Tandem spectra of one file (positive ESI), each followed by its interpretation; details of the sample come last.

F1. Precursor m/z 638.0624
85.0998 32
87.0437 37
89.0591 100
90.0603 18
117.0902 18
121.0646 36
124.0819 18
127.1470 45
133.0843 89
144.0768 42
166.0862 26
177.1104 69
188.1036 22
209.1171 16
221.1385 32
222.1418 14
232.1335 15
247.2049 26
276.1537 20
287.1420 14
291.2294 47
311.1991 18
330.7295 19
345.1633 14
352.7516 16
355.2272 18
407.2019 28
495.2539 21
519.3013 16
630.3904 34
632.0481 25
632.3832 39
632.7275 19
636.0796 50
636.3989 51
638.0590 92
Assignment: Small ions: 127.1470 C9H19+, 89.0591 C4H9O2+, 87.0437 C4H7O2+. Possible markers: 89.0591 (polyethylene glycol unit). tR 6.2 min.

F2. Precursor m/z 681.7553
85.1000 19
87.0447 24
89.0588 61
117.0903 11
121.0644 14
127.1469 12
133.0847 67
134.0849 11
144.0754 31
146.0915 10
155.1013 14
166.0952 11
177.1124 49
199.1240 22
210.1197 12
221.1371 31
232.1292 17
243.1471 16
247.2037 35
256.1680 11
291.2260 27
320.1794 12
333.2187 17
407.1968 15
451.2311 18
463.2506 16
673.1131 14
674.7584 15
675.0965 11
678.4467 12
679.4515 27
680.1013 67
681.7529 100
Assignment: Small ions: 146.0915 C5H12N3O2+, 127.1469 C9H19+, 89.0588 C4H9O2+, 87.0447 C4H7O2+. Possible markers: 89.0588 (polyethylene glycol unit). tR 6.2 min.

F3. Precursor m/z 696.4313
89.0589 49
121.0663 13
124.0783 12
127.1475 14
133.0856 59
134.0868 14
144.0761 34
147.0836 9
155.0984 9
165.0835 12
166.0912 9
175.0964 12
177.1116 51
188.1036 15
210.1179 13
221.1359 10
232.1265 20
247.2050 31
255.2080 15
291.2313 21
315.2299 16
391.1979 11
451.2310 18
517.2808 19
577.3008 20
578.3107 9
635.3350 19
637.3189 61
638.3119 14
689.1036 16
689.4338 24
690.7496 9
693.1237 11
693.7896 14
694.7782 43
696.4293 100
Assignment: Small ions: 144.0761 C5H10N3O2+, 127.1475 C9H19+, 89.0589 C4H9O2+. Possible markers: 89.0589 (polyethylene glycol unit). tR 6.2 min.

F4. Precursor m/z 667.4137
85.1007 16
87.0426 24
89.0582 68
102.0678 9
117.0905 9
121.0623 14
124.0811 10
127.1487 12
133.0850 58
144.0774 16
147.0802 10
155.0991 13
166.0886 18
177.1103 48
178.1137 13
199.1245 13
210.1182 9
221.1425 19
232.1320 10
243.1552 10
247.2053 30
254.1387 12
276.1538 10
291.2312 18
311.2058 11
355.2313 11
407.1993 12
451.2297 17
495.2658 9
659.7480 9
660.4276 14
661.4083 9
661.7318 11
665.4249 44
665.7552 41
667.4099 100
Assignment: Small ions: 127.1487 C9H19+, 85.1007 C6H13+. tR 6.2 min.

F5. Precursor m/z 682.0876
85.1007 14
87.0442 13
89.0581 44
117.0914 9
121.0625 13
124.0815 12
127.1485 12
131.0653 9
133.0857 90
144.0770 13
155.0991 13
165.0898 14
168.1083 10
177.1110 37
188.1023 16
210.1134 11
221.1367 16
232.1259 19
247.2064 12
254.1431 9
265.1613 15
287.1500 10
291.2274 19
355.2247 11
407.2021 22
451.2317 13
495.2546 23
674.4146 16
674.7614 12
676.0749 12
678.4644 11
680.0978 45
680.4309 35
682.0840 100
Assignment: Small ions: 127.1485 C9H19+, 117.0914 C6H13O2+, 87.0442 C4H7O2+, 85.1007 C6H13+. tR 6.2 min.

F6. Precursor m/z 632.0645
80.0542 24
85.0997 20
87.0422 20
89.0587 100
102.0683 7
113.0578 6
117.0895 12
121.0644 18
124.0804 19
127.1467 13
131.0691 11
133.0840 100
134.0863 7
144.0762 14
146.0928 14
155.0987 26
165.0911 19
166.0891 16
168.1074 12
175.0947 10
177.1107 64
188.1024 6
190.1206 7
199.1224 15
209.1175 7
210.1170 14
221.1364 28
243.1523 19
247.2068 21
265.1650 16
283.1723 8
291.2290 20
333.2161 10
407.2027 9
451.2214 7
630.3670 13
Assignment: Small ions: 144.0762 C5H10N3O2+, 89.0587 C4H9O2+. Possible markers: 89.0587 (polyethylene glycol unit). tR 6.2 min.

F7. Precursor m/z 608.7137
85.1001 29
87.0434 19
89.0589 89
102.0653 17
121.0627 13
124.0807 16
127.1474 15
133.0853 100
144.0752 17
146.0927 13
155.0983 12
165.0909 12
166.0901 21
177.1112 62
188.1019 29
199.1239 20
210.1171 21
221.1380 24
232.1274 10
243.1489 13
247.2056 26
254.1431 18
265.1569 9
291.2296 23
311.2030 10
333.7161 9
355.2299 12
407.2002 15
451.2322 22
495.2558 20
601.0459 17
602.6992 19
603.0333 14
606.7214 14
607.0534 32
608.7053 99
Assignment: Small ions: 127.1474 C9H19+, 102.0653 C3H8N3O+, 89.0589 C4H9O2+, 87.0434 C4H7O2+, 85.1001 C6H13+. Possible markers: 89.0589 (polyethylene glycol unit). tR 6.2 min.

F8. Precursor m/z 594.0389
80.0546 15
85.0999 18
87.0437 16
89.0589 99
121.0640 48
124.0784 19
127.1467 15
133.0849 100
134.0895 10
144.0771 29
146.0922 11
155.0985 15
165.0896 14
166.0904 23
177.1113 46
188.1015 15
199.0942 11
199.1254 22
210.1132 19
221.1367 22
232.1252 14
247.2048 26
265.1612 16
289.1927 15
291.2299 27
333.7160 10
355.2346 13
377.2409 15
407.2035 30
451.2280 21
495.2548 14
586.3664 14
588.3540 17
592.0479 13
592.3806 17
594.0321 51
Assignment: Small ions: 89.0589 C4H9O2+, 87.0437 C4H7O2+. Possible markers: 89.0589 (polyethylene glycol unit). tR 6.2 min.

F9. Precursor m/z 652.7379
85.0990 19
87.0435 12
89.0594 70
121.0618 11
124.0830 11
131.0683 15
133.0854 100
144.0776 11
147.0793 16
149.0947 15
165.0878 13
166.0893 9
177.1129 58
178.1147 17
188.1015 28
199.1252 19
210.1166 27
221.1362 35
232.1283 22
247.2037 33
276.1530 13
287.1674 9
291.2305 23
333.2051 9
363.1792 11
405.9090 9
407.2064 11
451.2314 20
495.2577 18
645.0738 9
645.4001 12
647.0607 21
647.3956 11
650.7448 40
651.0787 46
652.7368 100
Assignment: Small ions: 89.0594 C4H9O2+, 87.0435 C4H7O2+. Possible markers: 89.0594 (polyethylene glycol unit). tR 6.2 min.

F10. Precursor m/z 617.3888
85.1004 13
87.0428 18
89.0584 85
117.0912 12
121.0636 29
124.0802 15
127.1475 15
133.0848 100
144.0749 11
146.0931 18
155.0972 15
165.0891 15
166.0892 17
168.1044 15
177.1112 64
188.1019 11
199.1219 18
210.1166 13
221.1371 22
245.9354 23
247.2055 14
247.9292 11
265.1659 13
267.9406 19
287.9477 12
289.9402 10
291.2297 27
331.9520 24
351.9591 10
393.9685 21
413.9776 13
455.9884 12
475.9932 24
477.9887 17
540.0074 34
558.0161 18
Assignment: Small ions: 127.1475 C9H19+, 117.0912 C6H13O2+, 85.1004 C6H13+. tR 6.2 min.

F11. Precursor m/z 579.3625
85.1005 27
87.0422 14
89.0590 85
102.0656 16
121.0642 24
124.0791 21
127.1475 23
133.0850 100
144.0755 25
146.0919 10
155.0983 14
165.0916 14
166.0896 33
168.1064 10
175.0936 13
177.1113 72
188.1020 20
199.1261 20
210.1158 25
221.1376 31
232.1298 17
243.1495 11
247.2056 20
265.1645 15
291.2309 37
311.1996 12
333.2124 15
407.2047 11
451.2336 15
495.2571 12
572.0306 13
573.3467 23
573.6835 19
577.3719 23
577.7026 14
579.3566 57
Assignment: Small ions: 165.0916 C10H13O2+, 146.0919 C5H12N3O2+, 144.0755 C5H10N3O2+, 127.1475 C9H19+, 102.0656 C3H8N3O+, 89.0590 C4H9O2+, 85.1005 C6H13+. Possible markers: 89.0590 (polyethylene glycol unit). tR 6.2 min.

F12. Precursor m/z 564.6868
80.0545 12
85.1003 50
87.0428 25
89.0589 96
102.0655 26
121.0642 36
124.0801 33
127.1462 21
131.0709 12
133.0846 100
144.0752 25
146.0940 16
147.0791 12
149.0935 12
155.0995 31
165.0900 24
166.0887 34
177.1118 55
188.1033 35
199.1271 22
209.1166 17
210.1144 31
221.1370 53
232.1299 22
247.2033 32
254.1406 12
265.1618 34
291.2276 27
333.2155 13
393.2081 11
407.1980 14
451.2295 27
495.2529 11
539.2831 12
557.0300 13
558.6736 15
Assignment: Small ions: 131.0709 C6H11O3+, 102.0655 C3H8N3O+, 89.0589 C4H9O2+, 85.1003 C6H13+. Possible markers: 89.0589 (polyethylene glycol unit). tR 6.2 min.

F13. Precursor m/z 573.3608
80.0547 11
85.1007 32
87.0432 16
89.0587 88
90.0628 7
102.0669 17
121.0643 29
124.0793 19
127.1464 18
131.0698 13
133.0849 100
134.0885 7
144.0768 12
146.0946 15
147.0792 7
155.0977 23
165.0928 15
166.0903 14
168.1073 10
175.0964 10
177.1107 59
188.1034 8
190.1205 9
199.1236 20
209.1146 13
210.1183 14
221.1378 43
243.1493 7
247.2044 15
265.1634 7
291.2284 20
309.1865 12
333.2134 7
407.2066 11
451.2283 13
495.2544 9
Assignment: C30H53O10+; most likely C30H52O10 as [M+H]+. No structure assigned. tR 6.2 min.
Peak assignments: 85.1007 C6H13+ | 87.0432 C4H7O2+ | 89.0587 C4H9O2+ | 121.0643 C8H9O+ | 131.0698 C6H11O3+ | 133.0849 C6H13O3+ | 147.0792 C10H11O+ | 175.0964 C8H15O4+ | 221.1378 C10H21O5+ | 247.2044 C17H27O+ | 265.1634 C12H25O6+

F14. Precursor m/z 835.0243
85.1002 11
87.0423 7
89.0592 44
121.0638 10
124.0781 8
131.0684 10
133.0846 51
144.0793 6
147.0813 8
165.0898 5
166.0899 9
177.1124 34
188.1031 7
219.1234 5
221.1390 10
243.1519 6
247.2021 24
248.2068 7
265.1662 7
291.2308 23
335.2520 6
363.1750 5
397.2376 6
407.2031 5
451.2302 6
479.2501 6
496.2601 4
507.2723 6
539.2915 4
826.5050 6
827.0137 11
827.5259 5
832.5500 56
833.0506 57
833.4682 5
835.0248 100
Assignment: Small ions: 89.0592 C4H9O2+, 85.1002 C6H13+. Possible markers: 89.0592 (polyethylene glycol unit). tR 6.2 min.

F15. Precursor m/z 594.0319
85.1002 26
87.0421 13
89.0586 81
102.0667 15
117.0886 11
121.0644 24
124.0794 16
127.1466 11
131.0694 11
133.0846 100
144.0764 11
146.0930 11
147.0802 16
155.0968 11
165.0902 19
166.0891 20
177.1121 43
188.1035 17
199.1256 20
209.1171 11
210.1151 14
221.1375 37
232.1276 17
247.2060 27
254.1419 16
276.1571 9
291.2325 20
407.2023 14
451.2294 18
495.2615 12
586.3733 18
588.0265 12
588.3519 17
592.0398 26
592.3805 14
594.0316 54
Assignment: Small ions: 89.0586 C4H9O2+, 85.1002 C6H13+. Possible markers: 89.0586 (polyethylene glycol unit). tR 6.2 min.

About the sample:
Source: Homo sapiens
MS platform: maXis impact HD
Study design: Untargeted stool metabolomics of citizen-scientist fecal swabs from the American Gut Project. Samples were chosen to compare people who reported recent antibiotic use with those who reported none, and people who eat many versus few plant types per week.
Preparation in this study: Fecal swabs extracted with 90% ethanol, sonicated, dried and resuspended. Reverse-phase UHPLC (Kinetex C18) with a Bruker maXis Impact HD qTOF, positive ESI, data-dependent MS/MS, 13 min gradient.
Material: stool (fecal swab)
Extract: 90% ethanol-water
Method: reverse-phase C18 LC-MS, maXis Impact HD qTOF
Title: American Gut Phase 1 - Metabolomics
